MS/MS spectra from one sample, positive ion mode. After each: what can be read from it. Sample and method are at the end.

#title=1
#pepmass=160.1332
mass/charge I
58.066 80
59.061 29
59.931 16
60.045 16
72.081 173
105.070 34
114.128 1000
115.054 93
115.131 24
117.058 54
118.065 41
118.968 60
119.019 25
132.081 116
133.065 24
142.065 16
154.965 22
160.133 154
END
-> Ion formula probably C8H18NO2+. The call may need more than this one scan. Energy setting: 27.5.
Annotated peaks: 58.066 C3H8N+; 72.081 C4H10N+ (loss of C4H8O2); 114.128 C7H16N+ (loss of CH2O2); 160.133 precursor

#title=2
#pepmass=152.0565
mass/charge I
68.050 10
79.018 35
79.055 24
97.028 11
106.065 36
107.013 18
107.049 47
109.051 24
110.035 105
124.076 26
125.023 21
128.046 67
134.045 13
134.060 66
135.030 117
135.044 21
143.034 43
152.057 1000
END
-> The ion is C5H6N5O+. Energy setting: 27.5.

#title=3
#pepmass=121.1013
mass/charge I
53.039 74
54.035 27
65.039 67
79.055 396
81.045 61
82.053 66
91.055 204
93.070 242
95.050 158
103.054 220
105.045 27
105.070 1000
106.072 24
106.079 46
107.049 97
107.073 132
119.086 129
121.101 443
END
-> Ion formula probably C9H13+. Energy setting: 27.5.
Annotated peaks: 53.039 C4H5+ (loss of C5H8); 65.039 C5H5+ (loss of C4H8); 79.055 C6H7+ (loss of C3H6); 91.055 C7H7+ (loss of C2H6); 93.070 C7H9+ (loss of C2H4); 105.070 C8H9+ (loss of CH4); 121.101 precursor
Chance of each structure: 2,6-dimethylhept-5-en-3-yn-2-ol, CC(C)=CC#CC(C)(C)O as [M+H-H2O]+: 0.09; 1,2,4-Trimethylbenzene, Cc1ccc(C)c(C)c1 as [M+H]+: 0.05; 2-methylocta-3,5,7-trien-2-ol, C=CC=CC=CC(C)(C)O as [M+H-H2O]+: 0.03; not listed: 0.83

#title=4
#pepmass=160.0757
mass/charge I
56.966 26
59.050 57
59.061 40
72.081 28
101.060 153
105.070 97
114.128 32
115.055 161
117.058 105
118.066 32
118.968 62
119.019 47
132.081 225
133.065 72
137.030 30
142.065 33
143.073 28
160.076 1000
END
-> The ion is C10H10NO+. Energy setting: 27.5.
Annotated peaks: 105.070 C8H9+ (loss of C2HNO); 115.055 C9H7+ (loss of CH3NO); 117.058 C8H7N+•; 118.066 C8H8N+ (loss of C2H2O); 132.081 C9H10N+ (loss of CO); 133.065 C9H9O+ (loss of HCN); 142.065 C10H8N+ (loss of H2O); 143.073 C10H9N+•; 160.076 precursor
Chance of each structure for C10H11NO2 [M+H-H2O]+: 5-Hydroxytryptophol, OCCc1c[nH]c2ccc(O)cc12: 0.22; not listed: 0.78

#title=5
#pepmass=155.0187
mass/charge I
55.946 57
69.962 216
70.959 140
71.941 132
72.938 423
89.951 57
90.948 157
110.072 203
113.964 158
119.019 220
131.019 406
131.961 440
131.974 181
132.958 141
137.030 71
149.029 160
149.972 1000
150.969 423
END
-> Formula: undetermined. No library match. Energy setting: 27.5.

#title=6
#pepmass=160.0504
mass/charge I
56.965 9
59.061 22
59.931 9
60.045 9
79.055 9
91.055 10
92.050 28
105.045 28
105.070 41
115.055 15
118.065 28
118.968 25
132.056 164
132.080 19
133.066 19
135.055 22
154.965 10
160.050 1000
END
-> C8H6N3O+; most likely C8H5N3O as [M+H]+. No structure assigned. Energy setting: 27.5.
Annotated peaks: 92.050 C6H6N+ (loss of C2N2O); 105.045 C6H5N2+ (loss of C2HNO); 132.056 C7H6N3+ (loss of CO); 160.050 precursor
Chance of each structure for C8H5N3O [M+H]+: 2-isocyanato-1H-benzimidazole, O=C=Nc1nc2ccccc2[nH]1: 0.09; N=C1N=c2ccccc2=NC1=O (in silico): 0.03; not listed: 0.88

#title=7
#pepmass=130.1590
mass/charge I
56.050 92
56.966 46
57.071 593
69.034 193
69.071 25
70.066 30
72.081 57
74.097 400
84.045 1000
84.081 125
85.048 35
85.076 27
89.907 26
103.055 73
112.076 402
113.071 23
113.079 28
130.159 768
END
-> The ion is C8H20N+. Energy setting: 27.5.

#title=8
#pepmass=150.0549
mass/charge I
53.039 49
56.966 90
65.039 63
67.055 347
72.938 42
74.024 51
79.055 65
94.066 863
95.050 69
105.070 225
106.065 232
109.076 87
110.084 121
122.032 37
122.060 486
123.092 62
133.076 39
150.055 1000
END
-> Likely Pyridoxal, Cc1ncc(CO)c(C=O)c1O (C8H9NO3, [M+H-H2O]+). Likely class: Pyridines and derivatives. Energy setting: 27.5.
Annotated peaks: 53.039 C4H5+ (loss of C4H3NO2); 65.039 C5H5+ (loss of C3H3NO2); 67.055 C5H7+ (loss of C3HNO2); 74.024 C2H4NO2+ (loss of C6H4); 79.055 C6H7+ (loss of C2HNO2); 94.066 C6H8N+ (loss of C2O2); 95.050 C6H7O+ (loss of C2HNO); 106.065 C7H8N+ (loss of CO2); 122.060 C7H8NO+ (loss of CO); 150.055 precursor
Chance of each structure for C8H9NO3 [M+H-H2O]+: Pyridoxal, Cc1ncc(CO)c(C=O)c1O: 0.73; not listed: 0.27

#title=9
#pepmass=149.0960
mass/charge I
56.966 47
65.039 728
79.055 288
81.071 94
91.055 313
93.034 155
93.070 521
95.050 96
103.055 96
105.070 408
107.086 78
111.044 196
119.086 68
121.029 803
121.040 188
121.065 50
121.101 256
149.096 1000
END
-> The ion is C10H13O+. Energy setting: 27.5.
Annotated peaks: 65.039 C5H5+ (loss of C5H8O); 79.055 C6H7+ (loss of C4H6O); 81.071 C6H9+ (loss of C4H4O); 91.055 C7H7+ (loss of C3H6O); 93.034 C6H5O+ (loss of C4H8); 93.070 C7H9+ (loss of C3H4O); 95.050 C6H7O+ (loss of C4H6); 103.055 C8H7+ (loss of C2H6O); 105.070 C8H9+ (loss of C2H4O); 107.086 C8H11+ (loss of C2H2O); 119.086 C9H11+ (loss of CH2O); 121.065 C8H9O+ (loss of C2H4); 121.101 C9H13+ (loss of CO); 149.096 precursor

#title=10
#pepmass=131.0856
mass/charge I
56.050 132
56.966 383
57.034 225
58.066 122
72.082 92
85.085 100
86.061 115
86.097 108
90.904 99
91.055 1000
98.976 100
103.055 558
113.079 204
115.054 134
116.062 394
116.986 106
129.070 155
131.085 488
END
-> Mass differences fit C2H4 to 103.055. Fragments with one fitting formula: 129.070 C10H9+, 115.054 C9H7+, 103.055 C8H7+, 91.055 C7H7+. Commonly read as 91.055 (benzyl or tropylium), though other structures fit. Formula: undetermined. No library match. Energy setting: 27.5.

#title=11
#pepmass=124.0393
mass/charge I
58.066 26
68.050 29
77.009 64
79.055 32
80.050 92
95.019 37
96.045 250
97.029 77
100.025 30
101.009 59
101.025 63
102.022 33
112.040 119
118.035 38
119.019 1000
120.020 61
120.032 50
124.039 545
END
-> The ion is C6H6NO2+. Some main peaks are unassigned, so the spectrum may be mixed. Energy setting: 27.5.

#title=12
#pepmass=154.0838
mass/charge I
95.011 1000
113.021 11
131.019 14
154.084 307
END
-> Ion formula probably C6H13NNaO2+. Energy setting: 27.5.
Annotated peaks: 95.011 C3H4NaO2+ (loss of C3H9N); 154.084 precursor
Chance of each structure for C6H13NO2 [M+Na]+: 4-(2-Hydroxyethyl)morpholine, OCCN1CCOCC1: 0.27; not listed: 0.73

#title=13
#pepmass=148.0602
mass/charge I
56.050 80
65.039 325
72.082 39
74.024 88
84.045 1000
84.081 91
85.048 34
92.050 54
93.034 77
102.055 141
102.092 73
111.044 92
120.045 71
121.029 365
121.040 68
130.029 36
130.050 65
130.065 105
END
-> Likely glutamic acid, NC(CCC(=O)O)C(=O)O (C5H9NO4, [M+H]+). Likely class: Carboxylic acids and derivatives. Energy setting: 27.5.
Annotated peaks: 56.050 C3H6N+ (loss of C2H4O4); 74.024 C2H4NO2+ (loss of C3H6O2); 84.045 C4H6NO+ (loss of CH2O2 + H2O); 102.055 C4H8NO2+ (loss of CH2O2); 130.050 C5H8NO3+ (loss of H2O)
Chance of each structure for C5H9NO4 [M+H]+: glutamic acid, NC(CCC(=O)O)C(=O)O: 0.85; not listed: 0.15

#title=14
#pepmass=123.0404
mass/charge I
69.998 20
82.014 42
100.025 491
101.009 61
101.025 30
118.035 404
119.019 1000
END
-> Likely magnesium adduct ion: MgC4H7N2O+. Energy setting: 27.5.

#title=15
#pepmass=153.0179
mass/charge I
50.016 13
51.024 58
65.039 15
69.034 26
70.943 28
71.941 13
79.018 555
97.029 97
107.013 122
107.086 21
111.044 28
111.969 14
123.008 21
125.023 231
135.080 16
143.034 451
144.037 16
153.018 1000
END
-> Likely Gallic acid, O=C(O)c1cc(O)c(O)c(O)c1 (C7H6O5, [M+H-H2O]+). Likely class: Benzene and substituted derivatives. Energy setting: 27.5.
Annotated peaks: 51.024 C4H3+; 69.034 C4H5O+ (loss of C3O3); 79.018 C5H3O+ (loss of C2H2O3); 97.029 C5H5O2+ (loss of C2O2); 125.023 C6H5O3+ (loss of CO); 153.018 precursor
Chance of each structure for C7H6O5 [M+H-H2O]+: Gallic acid, O=C(O)c1cc(O)c(O)c(O)c1: 0.78; not listed: 0.22

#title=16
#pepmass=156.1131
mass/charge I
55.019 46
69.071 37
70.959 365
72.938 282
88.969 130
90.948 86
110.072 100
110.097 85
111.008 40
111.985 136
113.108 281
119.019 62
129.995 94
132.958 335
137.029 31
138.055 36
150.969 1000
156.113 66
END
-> Ion formula probably C7H14N3O+. The call may need more than this one scan. Some main peaks are unassigned, so the spectrum may be mixed. Energy setting: 27.5.

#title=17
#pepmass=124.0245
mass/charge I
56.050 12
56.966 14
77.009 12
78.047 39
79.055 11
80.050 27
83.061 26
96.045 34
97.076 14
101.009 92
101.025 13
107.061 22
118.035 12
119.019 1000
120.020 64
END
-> Likely magnesium adduct ion: MgC4H6NO2+. Energy setting: 27.5.

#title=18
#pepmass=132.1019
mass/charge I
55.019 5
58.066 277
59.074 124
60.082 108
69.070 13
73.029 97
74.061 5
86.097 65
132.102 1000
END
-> [M+H]+ of C6H13NO2; a weak lead is Beta-alanine betaine, C[N+](C)(C)CCC(=O)[O-] or something close to it. The call may need more than this one scan. Energy setting: 27.5.
Annotated peaks: 58.066 C3H8N+ (loss of C3H6O2); 60.082 C3H10N+ (loss of C3H4O2); 69.070 C5H9+ (loss of CH5NO2); 73.029 C3H5O2+ (loss of C3H9N); 86.097 C5H12N+ (loss of CH2O2); 132.102 precursor
Chance of each structure for C6H13NO2 [M+H]+: Beta-alanine betaine, C[N+](C)(C)CCC(=O)[O-]: 0.50; not listed: 0.50

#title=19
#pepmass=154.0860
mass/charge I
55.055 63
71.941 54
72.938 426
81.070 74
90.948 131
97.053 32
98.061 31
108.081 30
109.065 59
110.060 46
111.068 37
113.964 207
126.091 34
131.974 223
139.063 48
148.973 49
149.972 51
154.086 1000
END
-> Ion formula probably C8H12NO2+. The call may need more than this one scan. Energy setting: 27.5.

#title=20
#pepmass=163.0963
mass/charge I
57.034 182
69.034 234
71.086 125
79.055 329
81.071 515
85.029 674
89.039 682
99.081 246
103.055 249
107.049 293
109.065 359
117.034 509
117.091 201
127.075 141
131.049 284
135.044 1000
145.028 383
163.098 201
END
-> C7H15O4+; most likely C7H14O4 as [M+H]+. No structure assigned. Energy setting: 27.5.

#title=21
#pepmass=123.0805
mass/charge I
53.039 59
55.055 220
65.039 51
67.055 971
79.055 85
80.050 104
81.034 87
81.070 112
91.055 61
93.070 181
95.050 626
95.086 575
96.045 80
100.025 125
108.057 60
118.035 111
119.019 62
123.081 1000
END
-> C8H11O+; most likely C8H10O as [M+H]+. No structure assigned. Energy setting: 27.5.
Annotated peaks: 53.039 C4H5+ (loss of C4H6O); 55.055 C4H7+ (loss of C4H4O); 65.039 C5H5+ (loss of C3H6O); 67.055 C5H7+ (loss of C3H4O); 79.055 C6H7+ (loss of C2H4O); 81.034 C5H5O+ (loss of C3H6); 81.070 C6H9+ (loss of C2H2O); 91.055 C7H7+ (loss of CH4O); 93.070 C7H9+ (loss of CH2O); 95.050 C6H7O+ (loss of C2H4); 95.086 C7H11+ (loss of CO); 123.081 precursor

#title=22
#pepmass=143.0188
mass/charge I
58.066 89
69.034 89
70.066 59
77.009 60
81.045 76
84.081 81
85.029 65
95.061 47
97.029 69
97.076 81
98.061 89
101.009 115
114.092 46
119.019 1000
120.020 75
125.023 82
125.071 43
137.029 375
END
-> Mass differences fit C2H2O to 101.009. Formula: undetermined. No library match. Energy setting: 27.5.

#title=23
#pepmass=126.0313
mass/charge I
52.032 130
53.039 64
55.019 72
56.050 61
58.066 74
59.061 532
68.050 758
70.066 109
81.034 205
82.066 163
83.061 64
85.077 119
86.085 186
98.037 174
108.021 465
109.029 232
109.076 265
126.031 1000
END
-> Mass differences fit H2O to 108.021, CO to 98.037, C2H2O3 to 52.032. Fragments with one fitting formula: 109.029 C6H5O2+. Formula: undetermined. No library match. Energy setting: 27.5.

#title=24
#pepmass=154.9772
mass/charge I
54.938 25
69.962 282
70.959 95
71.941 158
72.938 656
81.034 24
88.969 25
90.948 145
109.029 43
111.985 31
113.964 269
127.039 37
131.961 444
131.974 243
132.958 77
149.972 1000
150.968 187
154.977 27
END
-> Likely inorganic or metal-containing ion. Energy setting: 27.5.

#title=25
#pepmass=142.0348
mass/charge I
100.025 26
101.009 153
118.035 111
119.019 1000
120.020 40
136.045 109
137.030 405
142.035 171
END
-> Likely magnesium adduct ion: MgC4H8NO3+. Energy setting: 27.5.
